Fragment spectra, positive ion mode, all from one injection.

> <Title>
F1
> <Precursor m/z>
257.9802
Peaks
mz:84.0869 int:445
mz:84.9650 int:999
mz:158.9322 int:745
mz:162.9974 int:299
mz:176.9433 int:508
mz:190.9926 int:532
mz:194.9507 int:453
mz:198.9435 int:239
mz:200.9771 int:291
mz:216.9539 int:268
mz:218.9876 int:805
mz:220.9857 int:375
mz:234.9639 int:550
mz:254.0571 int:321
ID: Likely inorganic or metal-containing ion. A better scan would help confirm this. Eluted at 0.4 min.

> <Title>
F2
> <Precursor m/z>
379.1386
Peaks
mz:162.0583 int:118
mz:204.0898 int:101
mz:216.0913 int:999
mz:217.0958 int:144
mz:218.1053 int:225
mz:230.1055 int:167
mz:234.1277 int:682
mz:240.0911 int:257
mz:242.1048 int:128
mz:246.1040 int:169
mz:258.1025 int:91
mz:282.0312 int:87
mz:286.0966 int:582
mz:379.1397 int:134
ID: Unassigned. Eluted at 2.8 min.

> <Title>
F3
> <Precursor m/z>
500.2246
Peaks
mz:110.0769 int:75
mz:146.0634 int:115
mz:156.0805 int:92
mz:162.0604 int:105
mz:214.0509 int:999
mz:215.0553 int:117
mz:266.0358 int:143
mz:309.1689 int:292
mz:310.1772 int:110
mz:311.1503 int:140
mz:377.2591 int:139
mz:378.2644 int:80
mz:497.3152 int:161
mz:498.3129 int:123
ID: Tentative formulas, best first: C26H34N3O5S+ (score 0.20, explains 71%). Eluted at 3.1 min.

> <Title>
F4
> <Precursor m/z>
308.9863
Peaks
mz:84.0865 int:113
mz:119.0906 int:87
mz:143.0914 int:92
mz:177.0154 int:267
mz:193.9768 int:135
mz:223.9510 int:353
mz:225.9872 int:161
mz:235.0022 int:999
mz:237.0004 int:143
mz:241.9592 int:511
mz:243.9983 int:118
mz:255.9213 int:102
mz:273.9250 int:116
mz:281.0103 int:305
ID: Tentative formulas, best first: C8H9N2O7S2+ (score 0.09, explains 63%). Eluted at 4.0 min.

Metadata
Organism or sample type: Mus musculus
Mass spectrometer: impact
Preparation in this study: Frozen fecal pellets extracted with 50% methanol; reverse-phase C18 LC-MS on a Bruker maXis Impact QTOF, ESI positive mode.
Sample: extract: 50% methanol; method: LC-MS C18 positive ESI, maXis Impact; material: feces; infection phase: post; treatment: Trypanosoma cruzi infection (CL+Luc); latitude and longitude as deposited: 32.84 N, 117.26 W; health: Chagas disease (infected); time: day 90 post-infection
